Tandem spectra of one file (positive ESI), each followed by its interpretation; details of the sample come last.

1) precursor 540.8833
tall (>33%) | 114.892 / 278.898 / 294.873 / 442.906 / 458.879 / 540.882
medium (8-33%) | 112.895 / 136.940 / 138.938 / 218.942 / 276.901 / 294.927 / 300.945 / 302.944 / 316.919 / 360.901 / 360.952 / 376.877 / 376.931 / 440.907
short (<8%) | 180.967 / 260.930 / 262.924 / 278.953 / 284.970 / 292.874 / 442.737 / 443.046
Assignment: Reads as inorganic or metal-containing ion. Confidence 0.80. It comes off at 0.4 min.

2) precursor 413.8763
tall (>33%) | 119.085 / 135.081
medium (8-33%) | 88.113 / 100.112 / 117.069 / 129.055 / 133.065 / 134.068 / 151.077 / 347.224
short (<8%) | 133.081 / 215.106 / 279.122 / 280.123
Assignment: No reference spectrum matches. No confident formula. Small ions: 100.112 C6H14N+, 88.113 C5H14N+. It comes off at 0.6 min.

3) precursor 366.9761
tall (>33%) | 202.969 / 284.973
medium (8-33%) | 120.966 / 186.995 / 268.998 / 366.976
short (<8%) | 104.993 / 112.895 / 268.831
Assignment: Reads as inorganic or metal-containing ion. Confidence 0.80. It comes off at 0.4 min.

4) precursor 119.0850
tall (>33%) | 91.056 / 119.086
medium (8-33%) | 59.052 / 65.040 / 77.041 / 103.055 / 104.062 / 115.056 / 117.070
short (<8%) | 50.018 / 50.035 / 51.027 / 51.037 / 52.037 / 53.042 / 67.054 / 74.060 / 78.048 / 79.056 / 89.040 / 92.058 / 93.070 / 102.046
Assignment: Best ion formula, uncertain: C9H11+. May be an in-source fragment. It comes off at 0.6 min.

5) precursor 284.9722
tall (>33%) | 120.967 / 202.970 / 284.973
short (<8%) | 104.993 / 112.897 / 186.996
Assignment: Reads as inorganic or metal-containing ion. Confidence 0.80. It comes off at 0.5 min.

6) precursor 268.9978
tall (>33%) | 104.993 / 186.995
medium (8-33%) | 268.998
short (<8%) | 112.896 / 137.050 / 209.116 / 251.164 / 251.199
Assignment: Probably not a sample metabolite as such: salt cluster ion, C6H9O6Na4+. Confidence 0.97. It comes off at 0.5 min.

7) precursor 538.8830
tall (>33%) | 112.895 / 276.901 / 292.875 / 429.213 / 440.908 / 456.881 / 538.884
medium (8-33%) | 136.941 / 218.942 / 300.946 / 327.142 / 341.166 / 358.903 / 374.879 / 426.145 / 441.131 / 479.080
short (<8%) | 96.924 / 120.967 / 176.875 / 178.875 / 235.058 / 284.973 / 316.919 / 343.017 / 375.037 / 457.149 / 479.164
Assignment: Reads as inorganic or metal-containing ion. Confidence 0.80. It comes off at 0.5 min.

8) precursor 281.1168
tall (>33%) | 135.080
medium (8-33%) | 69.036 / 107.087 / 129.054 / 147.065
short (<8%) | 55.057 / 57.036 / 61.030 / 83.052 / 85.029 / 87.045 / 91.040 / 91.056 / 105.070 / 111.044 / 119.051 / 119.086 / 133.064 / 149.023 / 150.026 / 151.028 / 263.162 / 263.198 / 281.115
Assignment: Best ion formula, uncertain: C18H17O3+. This spectrum alone may not be enough to confirm it. Confidence 0.62. It comes off at 0.5 min.
Peaks:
281.115 C18H17O3+ (precursor)
135.080 C9H11O+
129.054 C6H9O3+
119.086 C9H11+
111.044 C6H7O2+
107.087 C8H11+
91.056 C7H7+
85.029 C4H5O2+

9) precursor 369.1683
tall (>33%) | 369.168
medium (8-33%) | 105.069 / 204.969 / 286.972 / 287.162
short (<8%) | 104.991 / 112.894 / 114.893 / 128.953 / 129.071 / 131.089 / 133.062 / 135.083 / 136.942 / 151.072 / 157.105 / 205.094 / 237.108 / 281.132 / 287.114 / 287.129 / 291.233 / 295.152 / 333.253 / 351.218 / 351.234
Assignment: Best ion formula, uncertain: C20H26NaO5+. This scan alone may not settle the call. It comes off at 0.5 min.

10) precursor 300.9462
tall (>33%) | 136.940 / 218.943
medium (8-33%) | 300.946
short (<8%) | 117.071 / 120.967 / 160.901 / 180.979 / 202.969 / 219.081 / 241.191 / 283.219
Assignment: Reads as inorganic or metal-containing ion. Confidence 0.80. It comes off at 0.5 min.

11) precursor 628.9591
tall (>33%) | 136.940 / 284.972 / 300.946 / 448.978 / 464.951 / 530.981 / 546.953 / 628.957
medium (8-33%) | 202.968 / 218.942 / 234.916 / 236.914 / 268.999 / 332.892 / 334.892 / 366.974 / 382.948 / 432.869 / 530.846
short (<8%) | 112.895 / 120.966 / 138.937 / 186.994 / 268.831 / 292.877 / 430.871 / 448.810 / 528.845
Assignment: Reads as inorganic or metal-containing ion. Confidence 0.80. It comes off at 0.4 min.

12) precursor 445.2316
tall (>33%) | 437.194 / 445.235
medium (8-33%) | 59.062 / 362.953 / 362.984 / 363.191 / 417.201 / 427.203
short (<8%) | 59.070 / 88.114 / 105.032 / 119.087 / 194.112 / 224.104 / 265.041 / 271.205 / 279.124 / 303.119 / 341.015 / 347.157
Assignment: Best ion formula, uncertain: C24H33N2O6+. This ion alone may not settle the call. It comes off at 0.6 min.

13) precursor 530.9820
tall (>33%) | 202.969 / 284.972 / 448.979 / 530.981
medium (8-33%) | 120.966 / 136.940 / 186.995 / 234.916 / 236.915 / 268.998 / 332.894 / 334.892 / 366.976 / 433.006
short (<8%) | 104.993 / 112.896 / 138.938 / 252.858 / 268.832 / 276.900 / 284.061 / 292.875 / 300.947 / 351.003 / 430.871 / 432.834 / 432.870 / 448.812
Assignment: Reads as inorganic or metal-containing ion. Confidence 0.80. It comes off at 0.4 min.

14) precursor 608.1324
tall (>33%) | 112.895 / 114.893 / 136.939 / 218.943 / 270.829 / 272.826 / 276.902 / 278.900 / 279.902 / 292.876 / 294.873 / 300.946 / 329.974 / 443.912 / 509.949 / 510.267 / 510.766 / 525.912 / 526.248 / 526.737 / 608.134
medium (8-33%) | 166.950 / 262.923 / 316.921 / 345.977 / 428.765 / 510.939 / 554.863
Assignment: Reads as inorganic or metal-containing ion. Confidence 0.80. It comes off at 0.4 min.

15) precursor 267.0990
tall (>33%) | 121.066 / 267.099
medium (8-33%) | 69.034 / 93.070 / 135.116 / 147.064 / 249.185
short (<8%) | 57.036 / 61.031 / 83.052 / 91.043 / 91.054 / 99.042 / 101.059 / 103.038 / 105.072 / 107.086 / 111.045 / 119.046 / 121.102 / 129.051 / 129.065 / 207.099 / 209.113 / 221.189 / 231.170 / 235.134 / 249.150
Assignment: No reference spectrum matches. No confident formula. Small ions: 121.102 C9H13+, 121.066 C8H9O+, 107.086 C8H11+, 103.038 C4H7O3+, 93.070 C7H9+, 91.054 C7H7+. It comes off at 0.5 min.

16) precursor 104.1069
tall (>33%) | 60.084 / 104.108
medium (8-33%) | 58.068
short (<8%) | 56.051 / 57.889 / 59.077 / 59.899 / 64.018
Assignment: Ion formula C5H14NO+; adduct and structure open. This scan alone may not settle the call. It comes off at 0.5 min.

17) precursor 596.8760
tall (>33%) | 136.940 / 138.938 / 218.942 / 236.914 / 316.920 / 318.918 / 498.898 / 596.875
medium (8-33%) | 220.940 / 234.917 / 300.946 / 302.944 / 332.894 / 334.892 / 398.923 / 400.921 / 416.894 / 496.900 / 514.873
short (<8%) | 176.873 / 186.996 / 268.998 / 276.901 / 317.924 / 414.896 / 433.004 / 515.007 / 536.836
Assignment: Reads as inorganic or metal-containing ion. Confidence 0.80. It comes off at 0.4 min.

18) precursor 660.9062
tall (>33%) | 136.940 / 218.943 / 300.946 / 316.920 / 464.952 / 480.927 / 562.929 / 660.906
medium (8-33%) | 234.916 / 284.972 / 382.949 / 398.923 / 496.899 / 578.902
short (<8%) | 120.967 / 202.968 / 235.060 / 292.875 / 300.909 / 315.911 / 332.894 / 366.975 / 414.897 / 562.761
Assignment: Reads as inorganic or metal-containing ion. Confidence 0.80. It comes off at 0.4 min.

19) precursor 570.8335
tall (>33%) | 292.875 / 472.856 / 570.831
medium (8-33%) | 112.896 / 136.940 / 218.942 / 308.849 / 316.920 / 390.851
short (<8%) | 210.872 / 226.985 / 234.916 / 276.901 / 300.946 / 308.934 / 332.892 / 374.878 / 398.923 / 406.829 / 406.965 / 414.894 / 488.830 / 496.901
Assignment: Reads as inorganic or metal-containing ion. Confidence 0.80. It comes off at 0.4 min.

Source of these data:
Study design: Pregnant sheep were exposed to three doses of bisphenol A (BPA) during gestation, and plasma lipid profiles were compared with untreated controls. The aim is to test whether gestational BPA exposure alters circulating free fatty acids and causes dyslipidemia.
Run type: pooled QC
Dataset: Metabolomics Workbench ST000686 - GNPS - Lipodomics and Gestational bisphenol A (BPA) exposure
